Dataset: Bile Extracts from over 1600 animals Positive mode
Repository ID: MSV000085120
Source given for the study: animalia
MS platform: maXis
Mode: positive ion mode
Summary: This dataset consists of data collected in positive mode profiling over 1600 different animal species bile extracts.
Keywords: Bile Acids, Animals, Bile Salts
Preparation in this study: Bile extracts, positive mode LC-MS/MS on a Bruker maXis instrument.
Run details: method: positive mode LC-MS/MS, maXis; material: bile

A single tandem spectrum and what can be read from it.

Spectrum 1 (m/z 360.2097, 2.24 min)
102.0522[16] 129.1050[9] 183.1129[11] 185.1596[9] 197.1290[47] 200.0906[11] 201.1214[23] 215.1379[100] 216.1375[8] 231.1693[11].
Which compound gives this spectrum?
Tentative composition C16H30N3O6+. Estimated probability 0.60.
Peak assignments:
m/z 231.1693 C11H23N2O3+ (loss of C5H7NO3)
m/z 216.1375 C14H18NO+ (loss of C2H12N2O5)
m/z 215.1379 C10H19N2O3+ (loss of C6H11NO3)
m/z 201.1214 C9H17N2O3+ (loss of C7H13NO3)
m/z 200.0906 C9H14NO4+ (loss of C7H16N2O2)
m/z 197.1290 C10H17N2O2+ (loss of C6H13NO4)
m/z 183.1129 C9H15N2O2+ (loss of C7H15NO4)
